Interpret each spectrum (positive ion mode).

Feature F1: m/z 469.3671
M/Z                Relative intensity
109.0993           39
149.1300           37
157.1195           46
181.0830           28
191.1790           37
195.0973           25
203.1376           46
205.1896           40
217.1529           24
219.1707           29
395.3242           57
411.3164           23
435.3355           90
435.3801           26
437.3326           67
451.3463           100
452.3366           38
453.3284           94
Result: Neutral losses: NH3 to 452.3366, H2S to 435.3801. Eluted at 814 s.

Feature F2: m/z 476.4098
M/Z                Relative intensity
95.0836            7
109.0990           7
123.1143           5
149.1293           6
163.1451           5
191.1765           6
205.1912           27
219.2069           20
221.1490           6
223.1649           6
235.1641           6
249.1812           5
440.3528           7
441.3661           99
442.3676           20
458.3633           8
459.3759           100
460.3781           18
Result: Tentative composition C30H54NO3+. This scan alone may not settle the call. Eluted at 808 s.

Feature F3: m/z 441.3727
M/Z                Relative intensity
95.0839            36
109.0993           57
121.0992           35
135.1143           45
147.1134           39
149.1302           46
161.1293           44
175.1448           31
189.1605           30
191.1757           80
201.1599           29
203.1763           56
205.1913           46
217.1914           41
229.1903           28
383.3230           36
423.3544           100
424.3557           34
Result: Candidate ion formulas, none certain: C25H49N2O4+ (90% of fragment height). Eluted at 775 s.

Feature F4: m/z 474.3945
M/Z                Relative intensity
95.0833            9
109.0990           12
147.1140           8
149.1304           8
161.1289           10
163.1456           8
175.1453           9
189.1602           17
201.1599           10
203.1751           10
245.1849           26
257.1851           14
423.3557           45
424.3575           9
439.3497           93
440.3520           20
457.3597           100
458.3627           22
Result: Tentative composition C30H52NO3+. This scan alone may not settle the call. Much of the strong signal is not assigned to this ion. Eluted at 804 s.

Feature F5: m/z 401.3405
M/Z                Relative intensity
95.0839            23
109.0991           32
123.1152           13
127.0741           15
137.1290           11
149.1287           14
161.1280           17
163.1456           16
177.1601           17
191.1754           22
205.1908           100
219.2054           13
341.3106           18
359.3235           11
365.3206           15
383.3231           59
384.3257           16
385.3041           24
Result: Neutral losses: 2 H2O to 365.3206. Eluted at 818 s.

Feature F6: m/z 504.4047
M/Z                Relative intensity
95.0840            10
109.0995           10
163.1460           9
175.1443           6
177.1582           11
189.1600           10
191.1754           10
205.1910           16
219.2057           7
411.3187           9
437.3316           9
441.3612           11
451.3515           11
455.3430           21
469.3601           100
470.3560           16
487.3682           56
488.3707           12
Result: Likely formula C31H50O4 ([M+NH4]+, ion C31H54NO4+). Eluted at 810 s.

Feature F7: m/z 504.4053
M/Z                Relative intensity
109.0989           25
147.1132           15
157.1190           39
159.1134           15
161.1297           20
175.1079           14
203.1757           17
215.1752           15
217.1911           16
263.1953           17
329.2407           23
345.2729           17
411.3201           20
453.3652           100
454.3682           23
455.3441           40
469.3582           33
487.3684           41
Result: Likely formula C31H50O4 ([M+NH4]+, ion C31H54NO4+). Much of the strong signal is not assigned to this ion. Eluted at 817 s.

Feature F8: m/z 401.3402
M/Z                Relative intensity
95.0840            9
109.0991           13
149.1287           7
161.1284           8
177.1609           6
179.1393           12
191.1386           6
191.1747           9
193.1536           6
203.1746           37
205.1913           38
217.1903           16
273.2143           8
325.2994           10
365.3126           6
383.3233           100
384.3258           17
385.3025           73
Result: Tentative composition C27H45O2+. Much of the strong signal is not assigned to this ion. Eluted at 801 s.

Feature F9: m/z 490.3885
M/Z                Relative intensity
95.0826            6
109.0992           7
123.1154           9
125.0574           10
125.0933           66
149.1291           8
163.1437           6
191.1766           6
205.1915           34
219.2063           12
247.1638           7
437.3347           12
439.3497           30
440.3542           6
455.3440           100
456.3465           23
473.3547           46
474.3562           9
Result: Ion formula C30H52NO4+; adduct and structure open. This scan alone may not settle the call. Much of the strong signal is not assigned to this ion. Eluted at 790 s.

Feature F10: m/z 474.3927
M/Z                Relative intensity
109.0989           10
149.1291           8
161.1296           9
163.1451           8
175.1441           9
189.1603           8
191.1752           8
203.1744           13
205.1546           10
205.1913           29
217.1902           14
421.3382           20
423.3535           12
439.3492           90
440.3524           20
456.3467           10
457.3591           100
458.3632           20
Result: Tentative composition C30H52NO3+. This scan alone may not settle the call. Eluted at 778 s.

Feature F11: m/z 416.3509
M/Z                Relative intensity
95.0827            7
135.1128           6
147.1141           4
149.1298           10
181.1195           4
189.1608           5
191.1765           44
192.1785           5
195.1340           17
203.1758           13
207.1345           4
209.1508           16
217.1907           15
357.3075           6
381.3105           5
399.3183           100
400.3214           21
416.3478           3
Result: Ion formula C27H46NO2+; adduct and structure open. Eluted at 782 s.

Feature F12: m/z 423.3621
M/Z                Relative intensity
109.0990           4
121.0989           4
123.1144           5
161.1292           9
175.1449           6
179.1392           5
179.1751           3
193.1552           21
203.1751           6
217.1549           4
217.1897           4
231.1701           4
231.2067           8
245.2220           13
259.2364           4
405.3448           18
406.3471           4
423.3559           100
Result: Ion formula C30H47O+; adduct and structure open. This scan alone may not settle the call. Eluted at 779 s.

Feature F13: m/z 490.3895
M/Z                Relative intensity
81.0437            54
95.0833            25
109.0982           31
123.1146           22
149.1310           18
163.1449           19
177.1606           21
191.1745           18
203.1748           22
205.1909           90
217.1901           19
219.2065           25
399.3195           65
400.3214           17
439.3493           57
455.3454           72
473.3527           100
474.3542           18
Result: Likely formula C30H48O4 ([M+NH4]+, ion C30H52NO4+). Much of the strong signal is not assigned to this ion. Eluted at 808 s.

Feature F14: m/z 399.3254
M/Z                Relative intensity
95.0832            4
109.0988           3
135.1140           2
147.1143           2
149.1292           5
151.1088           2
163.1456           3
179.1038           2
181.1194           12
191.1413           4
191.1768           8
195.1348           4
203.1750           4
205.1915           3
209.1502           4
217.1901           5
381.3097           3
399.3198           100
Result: Ion formula C27H43O2+; adduct and structure open. This scan alone may not settle the call. Eluted at 774 s.

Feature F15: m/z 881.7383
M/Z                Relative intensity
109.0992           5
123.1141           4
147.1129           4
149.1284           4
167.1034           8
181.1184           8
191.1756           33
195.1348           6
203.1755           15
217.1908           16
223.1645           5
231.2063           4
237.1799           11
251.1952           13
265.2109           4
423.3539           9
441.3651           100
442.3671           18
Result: Tentative composition C60H97O4+. This scan alone may not settle the call. Much of the strong signal is not assigned to this ion. Eluted at 785 s.

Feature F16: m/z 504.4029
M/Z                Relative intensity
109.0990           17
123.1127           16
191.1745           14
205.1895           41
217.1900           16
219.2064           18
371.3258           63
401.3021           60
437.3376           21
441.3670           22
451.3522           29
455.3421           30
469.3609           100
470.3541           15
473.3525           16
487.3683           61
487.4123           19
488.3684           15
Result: Likely formula C31H50O4 ([M+NH4]+, ion C31H54NO4+). Eluted at 785 s.

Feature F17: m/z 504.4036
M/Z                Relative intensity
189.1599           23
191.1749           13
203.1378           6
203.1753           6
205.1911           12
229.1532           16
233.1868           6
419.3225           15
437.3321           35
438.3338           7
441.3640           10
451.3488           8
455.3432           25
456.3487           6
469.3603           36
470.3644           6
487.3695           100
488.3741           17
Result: Likely formula C31H50O4 ([M+NH4]+, ion C31H54NO4+). Eluted at 780 s.

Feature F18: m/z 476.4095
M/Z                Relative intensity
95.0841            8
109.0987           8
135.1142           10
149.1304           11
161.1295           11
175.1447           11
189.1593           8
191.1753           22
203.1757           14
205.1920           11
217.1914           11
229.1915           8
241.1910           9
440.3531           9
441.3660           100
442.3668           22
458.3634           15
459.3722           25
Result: Ion formula C30H54NO3+; adduct and structure open. This scan alone may not settle the call. Eluted at 774 s.

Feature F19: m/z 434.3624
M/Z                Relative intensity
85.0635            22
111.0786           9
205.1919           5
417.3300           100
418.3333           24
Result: Tentative composition C27H48NO3+. Eluted at 800 s.

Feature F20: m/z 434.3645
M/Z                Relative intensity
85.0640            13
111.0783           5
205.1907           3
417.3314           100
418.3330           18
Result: Tentative composition C27H48NO3+. Eluted at 802 s.
Annotated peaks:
- m/z 85.0640 C5H9O+
- m/z 417.3314 C27H45O3+

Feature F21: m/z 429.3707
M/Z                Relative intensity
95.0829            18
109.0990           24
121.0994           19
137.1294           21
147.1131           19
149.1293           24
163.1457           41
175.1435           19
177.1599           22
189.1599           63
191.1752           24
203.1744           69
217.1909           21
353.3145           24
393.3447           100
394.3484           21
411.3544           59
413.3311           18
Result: Candidate ion formulas, none certain: C24H49N2O4+ (79% of fragment height). Eluted at 809 s.

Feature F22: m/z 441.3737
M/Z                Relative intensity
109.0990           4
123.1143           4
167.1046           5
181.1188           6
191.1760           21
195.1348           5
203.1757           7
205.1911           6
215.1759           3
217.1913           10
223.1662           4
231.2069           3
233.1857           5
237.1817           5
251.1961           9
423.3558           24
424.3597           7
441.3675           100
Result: Ion formula C30H49O2+; adduct and structure open. This scan alone may not settle the call. Eluted at 783 s.

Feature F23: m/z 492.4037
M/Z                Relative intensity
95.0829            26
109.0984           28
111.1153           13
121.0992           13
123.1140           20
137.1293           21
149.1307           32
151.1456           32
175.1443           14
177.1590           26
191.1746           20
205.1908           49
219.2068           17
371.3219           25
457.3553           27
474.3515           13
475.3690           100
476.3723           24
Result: Ion formula C30H54NO4+; adduct and structure open. This scan alone may not settle the call. Eluted at 811 s.

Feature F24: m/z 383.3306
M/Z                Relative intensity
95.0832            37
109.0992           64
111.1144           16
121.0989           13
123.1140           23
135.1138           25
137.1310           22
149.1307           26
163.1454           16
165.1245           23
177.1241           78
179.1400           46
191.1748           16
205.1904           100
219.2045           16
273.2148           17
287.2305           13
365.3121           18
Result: Candidate ion formulas, none certain: C22H43N2O3+ (82% of fragment height). Eluted at 803 s.

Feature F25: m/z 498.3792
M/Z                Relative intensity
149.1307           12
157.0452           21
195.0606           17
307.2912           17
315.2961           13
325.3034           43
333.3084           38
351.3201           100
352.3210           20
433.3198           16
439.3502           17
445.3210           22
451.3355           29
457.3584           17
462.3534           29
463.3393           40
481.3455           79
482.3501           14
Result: Neutral losses: H2O + NH3 to 463.3393, 2 H2O to 462.3534. Eluted at 815 s.

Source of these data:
Sample origin: Euphorbia platyclada
MS platform: Maxis II q-TOF
Preparation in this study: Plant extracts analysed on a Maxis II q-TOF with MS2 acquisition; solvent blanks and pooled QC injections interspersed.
Project: Various plant parts
